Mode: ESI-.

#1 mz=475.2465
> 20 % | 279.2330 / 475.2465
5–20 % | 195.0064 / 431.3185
Main product ions: 279.2330 C18H31O2-, 195.0064 C5H8O6P-. Probably PA 20:2, C23H41O8P, as [M-H]-. Confidence 0.82.

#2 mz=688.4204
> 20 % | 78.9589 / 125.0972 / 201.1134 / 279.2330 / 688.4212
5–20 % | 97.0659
Fragment formulas: 279.2330 C18H31O2-, 201.1134 C10H17O4-, 125.0972 C8H13O-, 97.0659 C6H9O-, 78.9589 O3P-. Best ion formula, uncertain: C35H63NO10P-.

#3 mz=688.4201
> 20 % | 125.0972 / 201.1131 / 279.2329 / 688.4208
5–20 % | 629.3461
Peaks explained: 629.3461 C32H54O10P-, 279.2329 C18H31O2-, 201.1131 C10H17O4-, 125.0972 C8H13O-. Best ion formula, uncertain: C35H63NO10P-.

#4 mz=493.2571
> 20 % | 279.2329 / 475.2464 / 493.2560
Ion C23H42O9P-, likely [M-H]- of C23H43O9P; structure open. This scan alone may not settle the call. Confidence 0.83.
Chance of each structure for C23H43O9P [M-H]-: CCCCCC=CCC=CCCCCCCCC(=O)OCC(O)COP(=O)(O)OCC(O)O (in silico): 0.11; CCCCCC=CCC=CCCCCCCCC(=O)OC(C(O)CO)C(O)COP(=O)(O)O (in silico): 0.04; not listed: 0.85

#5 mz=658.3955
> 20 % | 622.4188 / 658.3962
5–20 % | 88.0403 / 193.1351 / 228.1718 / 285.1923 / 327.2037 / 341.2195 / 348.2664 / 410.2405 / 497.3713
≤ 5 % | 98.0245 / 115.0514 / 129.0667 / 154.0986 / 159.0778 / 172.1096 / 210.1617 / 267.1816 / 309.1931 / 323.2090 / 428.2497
Ion C32H57ClN5O7-, likely [M+Cl]- of C32H57N5O7; structure open. Class: Peptidomimetics. Confidence 0.86.
Chance of each structure for C32H57N5O7 [M+Cl]-: emericellamide F, CCCCCCCCC(C)C1CC(=O)NCC(=O)NC(C(C)C)C(=O)NC(CC(C)C)C(=O)NC(C)C(=O)NC(C)C(=O)O1: 0.09; emericellamide E, CCCCCCCCCC1OC(=O)C(C)NC(=O)C(C)NC(=O)C(CC(C)C)NC(=O)C(C(C)C)NC(=O)CNC(=O)C1C: 0.08; not listed: 0.83

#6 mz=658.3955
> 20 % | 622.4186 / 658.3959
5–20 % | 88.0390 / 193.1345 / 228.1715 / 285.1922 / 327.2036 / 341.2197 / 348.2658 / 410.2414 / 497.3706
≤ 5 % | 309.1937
Fragments: 622.4186 C32H56N5O7-, 497.3706 C26H49N4O5-, 327.2036 C15H27N4O4-. Ion C32H57ClN5O7-, likely [M+Cl]- of C32H57N5O7; structure open. Class: Peptidomimetics. Confidence 0.86.
Chance of each structure for C32H57N5O7 [M+Cl]-: emericellamide F, CCCCCCCCC(C)C1CC(=O)NCC(=O)NC(C(C)C)C(=O)NC(CC(C)C)C(=O)NC(C)C(=O)NC(C)C(=O)O1: 0.09; emericellamide E, CCCCCCCCCC1OC(=O)C(C)NC(=O)C(C)NC(=O)C(CC(C)C)NC(=O)C(C(C)C)NC(=O)CNC(=O)C1C: 0.08; not listed: 0.83

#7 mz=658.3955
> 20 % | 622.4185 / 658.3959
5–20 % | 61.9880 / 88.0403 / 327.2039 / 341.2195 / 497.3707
Fragments: 622.4185 C32H56N5O7-, 341.2195 C16H29N4O4-, 327.2039 C15H27N4O4-. Best ion formula, uncertain: C32H57ClN5O7-. Class: Peptidomimetics. Confidence 0.86.

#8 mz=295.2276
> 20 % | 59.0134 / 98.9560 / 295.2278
Ion C18H31O3-, likely [M-H]- of C18H32O3; structure open. This scan alone may not settle the call. Confidence 0.88.

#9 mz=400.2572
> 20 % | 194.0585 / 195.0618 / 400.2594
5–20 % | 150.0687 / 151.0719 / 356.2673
Ion C25H35O4-, likely [M-H]- of C25H36O4; structure open. What was isolated is the M+1 isotope of that ion. Confidence 0.92.

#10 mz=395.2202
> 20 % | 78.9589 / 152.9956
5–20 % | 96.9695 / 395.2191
Probably LPA 15:0, C18H37O7P, as [M-H]-. Confidence 0.88.

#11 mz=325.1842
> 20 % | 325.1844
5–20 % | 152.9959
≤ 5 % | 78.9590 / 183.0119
Composition C18H29O3S-; not identified further. This scan alone may not settle the call.

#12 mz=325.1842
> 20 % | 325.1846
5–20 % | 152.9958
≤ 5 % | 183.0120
Composition C18H29O3S-; not identified further. This scan alone may not settle the call.

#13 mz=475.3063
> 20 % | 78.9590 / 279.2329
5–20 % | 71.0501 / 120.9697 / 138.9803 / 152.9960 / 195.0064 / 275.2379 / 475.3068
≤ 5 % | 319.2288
Main product ions: 279.2329 C18H31O2-, 275.2379 C19H31O-, 71.0501 C4H7O-. Best ion formula, uncertain: C28H43O6-. Confidence 0.54.

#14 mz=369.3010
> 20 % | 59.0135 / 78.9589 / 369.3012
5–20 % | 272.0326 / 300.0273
Best ion formula, uncertain: C22H41O4-.

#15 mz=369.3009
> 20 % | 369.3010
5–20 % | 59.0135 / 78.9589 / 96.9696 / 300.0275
Best ion formula, uncertain: C22H41O4-.
